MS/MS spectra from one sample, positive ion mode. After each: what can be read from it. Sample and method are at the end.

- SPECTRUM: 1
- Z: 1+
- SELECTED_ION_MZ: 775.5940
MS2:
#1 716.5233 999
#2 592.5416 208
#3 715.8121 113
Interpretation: Neutral losses: C3H9N to 716.5233. Likely the lipid PC 34:2 (C42H80NO8P, [M+NH4]+). A better scan would help confirm this. Elutes at 19.5 min.

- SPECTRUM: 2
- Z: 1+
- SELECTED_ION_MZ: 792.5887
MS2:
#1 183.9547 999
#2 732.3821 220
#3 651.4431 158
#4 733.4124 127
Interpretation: Best ion formula, uncertain: C46H83NO7P+. A better scan would help confirm this. Elutes at 19.5 min.

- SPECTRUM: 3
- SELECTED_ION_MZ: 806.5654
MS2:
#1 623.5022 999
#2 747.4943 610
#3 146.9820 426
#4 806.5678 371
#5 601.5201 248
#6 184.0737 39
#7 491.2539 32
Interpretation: Neutral losses: C3H9N to 747.4943. Likely the lipid PC 36:3 (C44H82NO8P, [M+Na]+). Elutes at 19.6 min.

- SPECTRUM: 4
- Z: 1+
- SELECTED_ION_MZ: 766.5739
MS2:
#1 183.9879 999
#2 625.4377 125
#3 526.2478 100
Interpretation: Best ion formula, uncertain: C44H81NO7P+. A better scan would help confirm this. Elutes at 19.7 min.

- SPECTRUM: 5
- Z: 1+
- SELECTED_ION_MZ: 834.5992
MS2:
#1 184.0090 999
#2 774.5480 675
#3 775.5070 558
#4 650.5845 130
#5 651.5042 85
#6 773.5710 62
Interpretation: Best ion formula, uncertain: C48H85NO8P+. A better scan would help confirm this. Elutes at 19.8 min.

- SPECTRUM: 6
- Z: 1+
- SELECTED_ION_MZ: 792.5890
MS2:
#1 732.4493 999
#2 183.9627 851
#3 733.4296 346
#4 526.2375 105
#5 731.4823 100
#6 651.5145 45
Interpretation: Best ion formula, uncertain: C46H83NO7P+. Much of the strong signal is not assigned to this ion. Elutes at 20.0 min.

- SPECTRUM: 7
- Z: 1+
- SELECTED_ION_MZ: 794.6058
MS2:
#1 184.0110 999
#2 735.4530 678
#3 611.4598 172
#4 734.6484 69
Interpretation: Composition C46H85NO7P+; not identified further. A better scan would help confirm this. Much of the strong signal is not assigned to this ion. Elutes at 20.1 min.

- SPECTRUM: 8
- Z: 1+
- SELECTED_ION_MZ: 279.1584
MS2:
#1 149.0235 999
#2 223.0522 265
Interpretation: Tentatively Dibutyl phthalate, CCCCOC(=O)c1ccccc1C(=O)OCCCC or a related isomer (C16H22O4, [M+H]+). Likely class: Benzene and substituted derivatives. Elutes at 20.1 min.
Chance of each structure for C16H22O4 [M+H]+: Dibutyl phthalate, CCCCOC(=O)c1ccccc1C(=O)OCCCC (0.60) | Diisobutyl phthalate, CC(C)COC(=O)c1ccccc1C(=O)OCC(C)C (0.09) | Octyl hydrogen phthalate, CCCCCCCCOC(=O)c1ccccc1C(=O)O (0.04) | something else (0.27)

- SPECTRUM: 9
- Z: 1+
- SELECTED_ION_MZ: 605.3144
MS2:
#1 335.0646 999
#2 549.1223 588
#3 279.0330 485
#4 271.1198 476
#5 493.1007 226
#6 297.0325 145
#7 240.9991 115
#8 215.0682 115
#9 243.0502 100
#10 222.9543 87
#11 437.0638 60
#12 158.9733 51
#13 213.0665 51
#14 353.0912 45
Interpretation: Composition C33H51O6P2+; not identified further. A better scan would help confirm this. Elutes at 20.2 min.

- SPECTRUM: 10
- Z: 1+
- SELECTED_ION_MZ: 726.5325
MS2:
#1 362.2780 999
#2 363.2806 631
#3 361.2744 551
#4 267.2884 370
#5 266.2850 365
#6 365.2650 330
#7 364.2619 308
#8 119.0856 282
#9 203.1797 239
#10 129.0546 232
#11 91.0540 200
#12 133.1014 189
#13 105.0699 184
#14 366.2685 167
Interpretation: Small ions: 133.1014 C10H13+, 129.0546 C6H9O3+, 119.0856 C9H11+, 105.0699 C8H9+, 91.0540 C7H7+. Often a marker: 91.0540 (benzyl or tropylium); isomers are possible. Elutes at 20.2 min.

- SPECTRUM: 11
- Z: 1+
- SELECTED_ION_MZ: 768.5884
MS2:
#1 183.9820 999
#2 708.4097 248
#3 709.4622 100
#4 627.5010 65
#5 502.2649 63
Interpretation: Best ion formula, uncertain: C44H83NO7P+. A better scan would help confirm this. Much of the strong signal is not assigned to this ion. Elutes at 20.3 min.

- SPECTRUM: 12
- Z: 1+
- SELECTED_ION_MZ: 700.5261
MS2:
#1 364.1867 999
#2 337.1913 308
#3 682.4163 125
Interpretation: Best ion formula, uncertain: C39H75NO7P+. A better scan would help confirm this. Elutes at 20.5 min.

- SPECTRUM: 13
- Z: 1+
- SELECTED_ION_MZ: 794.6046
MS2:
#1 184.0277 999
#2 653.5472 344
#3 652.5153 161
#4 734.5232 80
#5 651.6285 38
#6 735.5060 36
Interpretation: Best ion formula, uncertain: C46H85NO7P+. Elutes at 20.6 min.

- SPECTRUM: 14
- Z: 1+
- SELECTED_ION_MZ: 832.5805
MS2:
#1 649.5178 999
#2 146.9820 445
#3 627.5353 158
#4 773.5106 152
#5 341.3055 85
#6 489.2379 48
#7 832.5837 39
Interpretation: Neutral losses: C3H9N to 773.5106. Tentatively the lipid PC 38:4 (C46H84NO8P, [M+Na]+). Elutes at 20.7 min.

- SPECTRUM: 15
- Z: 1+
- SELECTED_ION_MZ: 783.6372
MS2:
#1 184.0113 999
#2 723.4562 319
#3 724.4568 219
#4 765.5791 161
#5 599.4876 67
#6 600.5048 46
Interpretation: Best ion formula, uncertain: C45H88N2O6P+. A better scan would help confirm this. Elutes at 20.8 min.

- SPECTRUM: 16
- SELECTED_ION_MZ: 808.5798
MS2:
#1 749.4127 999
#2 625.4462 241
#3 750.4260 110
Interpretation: Best ion formula, uncertain: C44H84NNaO8P+. A better scan would help confirm this. Much of the strong signal is not assigned to this ion. Elutes at 20.9 min.

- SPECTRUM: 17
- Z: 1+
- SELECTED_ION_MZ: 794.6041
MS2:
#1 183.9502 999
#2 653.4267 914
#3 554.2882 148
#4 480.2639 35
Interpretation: Best ion formula, uncertain: C46H85NO7P+. A better scan would help confirm this. Much of the strong signal is not assigned to this ion. Elutes at 21.1 min.

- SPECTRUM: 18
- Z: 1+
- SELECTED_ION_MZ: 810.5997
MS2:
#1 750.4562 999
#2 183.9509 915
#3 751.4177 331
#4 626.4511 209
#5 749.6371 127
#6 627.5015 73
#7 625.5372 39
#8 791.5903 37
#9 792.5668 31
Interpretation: Best ion formula, uncertain: C46H85NO8P+. Much of the strong signal is not assigned to this ion. Elutes at 21.2 min.

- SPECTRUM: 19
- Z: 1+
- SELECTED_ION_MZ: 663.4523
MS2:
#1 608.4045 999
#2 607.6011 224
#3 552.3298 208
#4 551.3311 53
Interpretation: Composition C42H64O4P+; not identified further. A better scan would help confirm this. Elutes at 21.2 min.

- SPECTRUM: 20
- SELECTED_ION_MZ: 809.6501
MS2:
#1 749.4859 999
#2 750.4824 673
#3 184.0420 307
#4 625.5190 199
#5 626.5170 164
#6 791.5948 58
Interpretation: Best ion formula, uncertain: C47H90N2O6P+. A better scan would help confirm this. Much of the strong signal is not assigned to this ion. Elutes at 21.3 min.

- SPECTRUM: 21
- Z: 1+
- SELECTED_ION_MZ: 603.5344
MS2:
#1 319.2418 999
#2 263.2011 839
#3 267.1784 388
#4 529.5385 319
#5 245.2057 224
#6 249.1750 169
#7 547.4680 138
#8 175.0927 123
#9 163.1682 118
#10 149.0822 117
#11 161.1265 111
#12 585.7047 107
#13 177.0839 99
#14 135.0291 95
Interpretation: Best ion formula, uncertain: C39H71O4+. Elutes at 21.3 min.

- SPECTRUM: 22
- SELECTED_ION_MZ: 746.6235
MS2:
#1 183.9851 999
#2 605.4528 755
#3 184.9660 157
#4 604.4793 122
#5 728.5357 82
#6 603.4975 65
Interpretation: Best ion formula, uncertain: C42H86N2O6P+. The selected precursor is its M+1 isotope peak. Elutes at 21.3 min.

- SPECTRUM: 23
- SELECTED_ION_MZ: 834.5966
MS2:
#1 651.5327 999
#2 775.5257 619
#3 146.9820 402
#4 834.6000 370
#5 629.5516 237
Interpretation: Neutral losses: C3H9N to 775.5257. Best ion formula, uncertain: C46H86NNaO8P+. Likely class: Glycerophospholipids. Elutes at 21.4 min.

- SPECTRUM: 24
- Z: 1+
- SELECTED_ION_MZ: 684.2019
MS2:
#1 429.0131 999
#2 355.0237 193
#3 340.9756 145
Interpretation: Likely siloxane background ion. A better scan would help confirm this. Elutes at 21.6 min.

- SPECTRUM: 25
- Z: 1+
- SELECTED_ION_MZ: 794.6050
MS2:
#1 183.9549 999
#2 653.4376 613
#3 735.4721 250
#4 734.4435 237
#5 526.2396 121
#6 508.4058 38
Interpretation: Best ion formula, uncertain: C46H85NO7P+. A better scan would help confirm this. Elutes at 21.7 min.

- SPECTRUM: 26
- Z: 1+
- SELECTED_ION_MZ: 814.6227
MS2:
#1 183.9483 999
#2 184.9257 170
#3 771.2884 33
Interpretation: Best ion formula, uncertain: C46H87NO8P+. The selected precursor is its M+2 isotope peak. Elutes at 21.7 min.

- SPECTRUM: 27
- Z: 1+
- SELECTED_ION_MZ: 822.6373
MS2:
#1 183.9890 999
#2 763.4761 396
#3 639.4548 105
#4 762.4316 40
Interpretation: Best ion formula, uncertain: C48H89NO7P+. A better scan would help confirm this. Elutes at 21.7 min.

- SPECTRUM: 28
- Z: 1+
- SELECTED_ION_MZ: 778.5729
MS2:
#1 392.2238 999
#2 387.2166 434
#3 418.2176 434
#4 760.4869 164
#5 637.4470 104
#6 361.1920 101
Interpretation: Best ion formula, uncertain: C45H81NO7P+. Elutes at 21.9 min.

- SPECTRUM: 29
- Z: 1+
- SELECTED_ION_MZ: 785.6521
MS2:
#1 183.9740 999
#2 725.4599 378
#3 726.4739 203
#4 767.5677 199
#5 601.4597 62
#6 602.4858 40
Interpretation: Best ion formula, uncertain: C45H90N2O6P+. A better scan would help confirm this. Elutes at 22.0 min.

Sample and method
Organism: Homo sapiens
Acquired on: LTQ Velos ETD
Method: LC-MS/MS lipidomics positive mode
Material: blood plasma
Clinical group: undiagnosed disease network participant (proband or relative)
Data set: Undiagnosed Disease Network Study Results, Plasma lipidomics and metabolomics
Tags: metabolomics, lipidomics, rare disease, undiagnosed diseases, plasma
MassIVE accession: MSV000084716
